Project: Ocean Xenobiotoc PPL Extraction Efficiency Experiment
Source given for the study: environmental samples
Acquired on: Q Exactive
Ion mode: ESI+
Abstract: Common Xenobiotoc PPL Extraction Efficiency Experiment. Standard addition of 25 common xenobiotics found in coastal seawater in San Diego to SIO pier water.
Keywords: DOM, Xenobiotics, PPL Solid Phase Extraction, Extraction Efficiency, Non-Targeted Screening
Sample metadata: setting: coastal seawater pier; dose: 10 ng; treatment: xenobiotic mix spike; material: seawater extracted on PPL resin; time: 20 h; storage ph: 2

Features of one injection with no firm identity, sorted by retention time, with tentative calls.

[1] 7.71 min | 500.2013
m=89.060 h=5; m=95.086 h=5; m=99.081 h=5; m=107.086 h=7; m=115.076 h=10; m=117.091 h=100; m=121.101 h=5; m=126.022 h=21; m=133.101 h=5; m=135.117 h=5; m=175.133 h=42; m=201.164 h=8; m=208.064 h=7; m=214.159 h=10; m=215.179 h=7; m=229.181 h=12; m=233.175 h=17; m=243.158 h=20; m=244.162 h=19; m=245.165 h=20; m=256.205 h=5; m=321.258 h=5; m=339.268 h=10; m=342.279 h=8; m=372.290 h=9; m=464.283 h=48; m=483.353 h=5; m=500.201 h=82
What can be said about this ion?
By mass alone: 135.117 C10H15+, 117.091 C6H13O2+, 115.076 C6H11O2+, 107.086 C8H11+.

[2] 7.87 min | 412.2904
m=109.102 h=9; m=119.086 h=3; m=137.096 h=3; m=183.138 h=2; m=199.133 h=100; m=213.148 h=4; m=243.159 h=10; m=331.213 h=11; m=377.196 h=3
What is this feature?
Likely formula C19H38O8 ([M+NH4]+, ion C19H42NO8+). This scan alone may not settle the call. Confidence 0.89.
Fragment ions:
331.213: C17H31O6+
199.133: C11H19O3+
109.102: C8H13+

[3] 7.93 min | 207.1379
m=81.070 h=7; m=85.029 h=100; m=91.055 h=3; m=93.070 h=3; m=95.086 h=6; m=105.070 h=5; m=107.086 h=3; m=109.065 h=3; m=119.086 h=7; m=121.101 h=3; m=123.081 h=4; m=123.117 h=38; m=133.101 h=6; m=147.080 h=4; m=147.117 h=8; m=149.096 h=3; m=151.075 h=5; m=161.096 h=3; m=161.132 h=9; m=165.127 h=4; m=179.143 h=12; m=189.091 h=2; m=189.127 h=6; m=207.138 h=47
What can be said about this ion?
Composition C13H19O2+; not identified further. This scan alone may not settle the call. Confidence 0.98.
Fragment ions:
207.138: C13H19O2+ (precursor)
189.127: C13H17O+
179.143: C12H19O+
161.132: C12H17+
151.075: C9H11O2+
147.117: C11H15+
133.101: C10H13+
123.117: C9H15+
119.086: C9H11+
105.070: C8H9+
95.086: C7H11+
85.029: C4H5O2+
81.070: C6H9+

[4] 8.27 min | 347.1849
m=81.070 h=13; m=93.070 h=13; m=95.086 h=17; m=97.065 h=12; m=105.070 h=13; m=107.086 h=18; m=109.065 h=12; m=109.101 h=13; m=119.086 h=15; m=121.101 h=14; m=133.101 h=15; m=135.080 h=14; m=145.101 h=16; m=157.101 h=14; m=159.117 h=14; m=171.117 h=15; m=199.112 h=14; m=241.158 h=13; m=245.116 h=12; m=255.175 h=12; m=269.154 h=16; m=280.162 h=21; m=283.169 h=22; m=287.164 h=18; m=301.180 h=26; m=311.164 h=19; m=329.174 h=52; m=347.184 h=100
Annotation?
Mass differences fit 2 H2O to 311.164, CH2O2 to 301.180, C2H4O2 to 287.164, CH2O2 + H2O to 283.169. By mass alone: 145.101 C11H13+, 135.080 C9H11O+, 133.101 C10H13+, 121.101 C9H13+, 119.086 C9H11+, 109.101 C8H13+, 109.065 C7H9O+, 107.086 C8H11+, 105.070 C8H9+, 97.065 C6H9O+, 95.086 C7H11+, 93.070 C7H9+, 81.070 C6H9+.

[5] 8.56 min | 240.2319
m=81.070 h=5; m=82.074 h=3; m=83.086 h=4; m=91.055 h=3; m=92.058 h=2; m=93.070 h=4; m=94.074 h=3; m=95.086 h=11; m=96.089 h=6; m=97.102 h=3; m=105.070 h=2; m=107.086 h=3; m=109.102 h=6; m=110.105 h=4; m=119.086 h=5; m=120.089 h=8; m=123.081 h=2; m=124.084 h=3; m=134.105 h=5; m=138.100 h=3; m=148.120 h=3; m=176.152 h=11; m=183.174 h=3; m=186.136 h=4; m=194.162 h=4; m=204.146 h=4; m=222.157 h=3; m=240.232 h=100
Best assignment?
Tentative composition C15H30NO+.

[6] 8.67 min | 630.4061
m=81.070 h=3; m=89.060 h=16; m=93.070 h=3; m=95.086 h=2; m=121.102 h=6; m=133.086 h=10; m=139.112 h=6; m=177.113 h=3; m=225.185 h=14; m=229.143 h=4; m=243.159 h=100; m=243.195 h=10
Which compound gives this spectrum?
Likely formula C29H56O13 ([M+NH4]+, ion C29H60NO13+). Confidence 0.87.
Fragment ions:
243.159: C13H23O4+
225.185: C14H25O2+
139.112: C9H15O+
133.086: C6H13O3+
121.102: C9H13+
89.060: C4H9O2+

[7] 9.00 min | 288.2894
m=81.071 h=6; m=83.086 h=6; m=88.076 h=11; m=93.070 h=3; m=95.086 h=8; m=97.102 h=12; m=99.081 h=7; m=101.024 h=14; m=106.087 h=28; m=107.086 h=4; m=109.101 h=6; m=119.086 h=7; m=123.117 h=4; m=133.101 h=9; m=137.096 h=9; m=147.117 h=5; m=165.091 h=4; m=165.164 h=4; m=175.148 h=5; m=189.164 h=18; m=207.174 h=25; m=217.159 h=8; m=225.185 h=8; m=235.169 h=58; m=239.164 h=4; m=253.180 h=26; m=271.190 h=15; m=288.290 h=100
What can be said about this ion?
Composition C17H38NO2+; not identified further. Some main peaks are unassigned, so the spectrum may be mixed.

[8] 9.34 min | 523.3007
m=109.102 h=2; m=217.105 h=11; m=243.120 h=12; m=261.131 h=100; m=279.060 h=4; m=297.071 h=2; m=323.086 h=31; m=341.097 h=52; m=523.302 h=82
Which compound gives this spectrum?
Likely formula C23H49O9P ([M+Na]+, ion C23H49NaO9P+). This ion alone may not settle the call. Confidence 0.90.
Fragment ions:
523.302: C23H49NaO9P+ (precursor)
341.097: C10H23NaO9P+
261.131: C10H22NaO6+
243.120: C10H20NaO5+
217.105: C8H18NaO5+

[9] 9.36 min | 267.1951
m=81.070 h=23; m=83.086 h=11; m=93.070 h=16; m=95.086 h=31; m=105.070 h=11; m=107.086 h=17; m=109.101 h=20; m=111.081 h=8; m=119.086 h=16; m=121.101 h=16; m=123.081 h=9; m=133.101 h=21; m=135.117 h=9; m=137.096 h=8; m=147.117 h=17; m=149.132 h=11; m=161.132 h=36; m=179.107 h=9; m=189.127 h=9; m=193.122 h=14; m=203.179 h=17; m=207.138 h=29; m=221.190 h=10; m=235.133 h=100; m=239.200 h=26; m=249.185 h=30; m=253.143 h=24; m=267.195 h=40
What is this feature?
Composition C16H27O3+; not identified further. Confidence 1.00.
Fragment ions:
267.195: C16H27O3+ (precursor)
249.185: C16H25O2+
239.200: C15H27O2+
221.190: C15H25O+
207.138: C13H19O2+
203.179: C15H23+
193.122: C12H17O2+
189.127: C13H17O+
179.107: C11H15O2+
161.132: C12H17+
149.132: C11H17+
147.117: C11H15+
137.096: C9H13O+
135.117: C10H15+
133.101: C10H13+
123.081: C8H11O+
121.101: C9H13+
119.086: C9H11+
111.081: C7H11O+
109.101: C8H13+
107.086: C8H11+
105.070: C8H9+
95.086: C7H11+
93.070: C7H9+
83.086: C6H11+
81.070: C6H9+

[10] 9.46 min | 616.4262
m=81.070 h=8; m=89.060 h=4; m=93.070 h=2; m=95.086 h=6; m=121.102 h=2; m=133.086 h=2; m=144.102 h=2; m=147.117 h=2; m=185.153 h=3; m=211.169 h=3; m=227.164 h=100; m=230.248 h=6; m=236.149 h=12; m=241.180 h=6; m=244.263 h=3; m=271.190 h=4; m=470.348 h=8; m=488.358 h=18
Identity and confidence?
By mass alone: 95.086 C7H11+, 81.070 C6H9+.

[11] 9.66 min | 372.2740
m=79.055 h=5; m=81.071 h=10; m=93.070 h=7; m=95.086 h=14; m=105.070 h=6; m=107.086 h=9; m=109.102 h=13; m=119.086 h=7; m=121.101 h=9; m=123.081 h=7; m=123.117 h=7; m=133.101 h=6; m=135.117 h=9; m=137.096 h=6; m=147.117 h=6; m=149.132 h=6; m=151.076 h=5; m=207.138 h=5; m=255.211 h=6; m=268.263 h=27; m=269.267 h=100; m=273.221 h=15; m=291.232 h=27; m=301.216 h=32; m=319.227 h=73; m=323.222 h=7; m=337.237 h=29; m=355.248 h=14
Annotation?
Composition C20H38NO5+; not identified further.

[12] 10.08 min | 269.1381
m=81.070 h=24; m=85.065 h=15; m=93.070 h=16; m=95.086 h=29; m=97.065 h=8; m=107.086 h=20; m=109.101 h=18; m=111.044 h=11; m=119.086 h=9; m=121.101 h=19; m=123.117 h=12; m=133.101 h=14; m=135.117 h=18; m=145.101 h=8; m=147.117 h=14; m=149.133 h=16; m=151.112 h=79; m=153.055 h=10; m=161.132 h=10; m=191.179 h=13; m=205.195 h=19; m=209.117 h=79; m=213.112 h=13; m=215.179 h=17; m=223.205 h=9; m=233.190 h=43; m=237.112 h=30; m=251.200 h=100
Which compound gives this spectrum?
Likely formula C14H20O5 ([M+H]+, ion C14H21O5+). Confidence 0.93.
Fragment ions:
237.112: C13H17O4+
213.112: C11H17O4+
209.117: C12H17O3+
161.132: C12H17+
153.055: C8H9O3+
151.112: C10H15O+
149.133: C11H17+
147.117: C11H15+
145.101: C11H13+
135.117: C10H15+
133.101: C10H13+
123.117: C9H15+
121.101: C9H13+
119.086: C9H11+
111.044: C6H7O2+
109.101: C8H13+
107.086: C8H11+
97.065: C6H9O+
95.086: C7H11+
93.070: C7H9+
85.065: C5H9O+
81.070: C6H9+

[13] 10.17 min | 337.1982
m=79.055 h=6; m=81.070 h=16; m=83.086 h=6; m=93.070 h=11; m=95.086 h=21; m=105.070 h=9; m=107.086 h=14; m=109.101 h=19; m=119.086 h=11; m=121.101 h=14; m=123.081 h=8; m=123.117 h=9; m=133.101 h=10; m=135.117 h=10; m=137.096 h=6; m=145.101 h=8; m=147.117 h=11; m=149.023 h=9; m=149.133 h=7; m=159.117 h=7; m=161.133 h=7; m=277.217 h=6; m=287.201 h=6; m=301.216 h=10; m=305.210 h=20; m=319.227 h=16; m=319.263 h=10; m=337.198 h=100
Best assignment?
Tentative composition C17H30NaO5+. This ion alone may not settle the call. Confidence 0.89.
Fragment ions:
337.198: C17H30NaO5+ (precursor)
161.133: C12H17+
159.117: C12H15+
149.133: C11H17+
147.117: C11H15+
145.101: C11H13+
137.096: C9H13O+
135.117: C10H15+
133.101: C10H13+
123.117: C9H15+
123.081: C8H11O+
121.101: C9H13+
119.086: C9H11+
109.101: C8H13+
107.086: C8H11+
105.070: C8H9+
95.086: C7H11+
93.070: C7H9+
83.086: C6H11+
81.070: C6H9+
79.055: C6H7+

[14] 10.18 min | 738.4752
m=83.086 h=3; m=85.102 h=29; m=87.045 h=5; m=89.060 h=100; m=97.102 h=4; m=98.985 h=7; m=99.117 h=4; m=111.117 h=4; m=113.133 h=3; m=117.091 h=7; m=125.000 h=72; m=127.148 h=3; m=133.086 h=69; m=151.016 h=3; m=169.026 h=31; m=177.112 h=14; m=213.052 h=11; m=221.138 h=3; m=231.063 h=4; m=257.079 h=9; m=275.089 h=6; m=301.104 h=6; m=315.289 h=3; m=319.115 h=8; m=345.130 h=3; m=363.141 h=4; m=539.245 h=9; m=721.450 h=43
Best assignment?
Mass differences fit NH3 to 721.450. By mass alone: 133.086 C6H13O3+, 117.091 C6H13O2+, 89.060 C4H9O2+, 87.045 C4H7O2+, 85.102 C6H13+. Commonly read as 133.086 (polyethylene glycol unit), 89.060 (polyethylene glycol unit), though other structures fit.

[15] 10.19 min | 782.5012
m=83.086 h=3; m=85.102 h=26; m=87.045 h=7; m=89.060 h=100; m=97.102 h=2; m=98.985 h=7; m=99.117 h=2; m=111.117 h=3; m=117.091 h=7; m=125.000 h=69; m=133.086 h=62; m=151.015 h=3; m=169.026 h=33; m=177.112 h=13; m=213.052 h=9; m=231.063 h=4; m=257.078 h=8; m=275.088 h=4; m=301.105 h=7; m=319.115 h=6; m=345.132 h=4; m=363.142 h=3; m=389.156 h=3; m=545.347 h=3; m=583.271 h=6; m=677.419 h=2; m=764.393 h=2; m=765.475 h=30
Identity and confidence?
By mass alone: 133.086 C6H13O3+, 117.091 C6H13O2+, 89.060 C4H9O2+, 87.045 C4H7O2+, 85.102 C6H13+. Commonly read as 133.086 (polyethylene glycol unit), 89.060 (polyethylene glycol unit), though other structures fit.
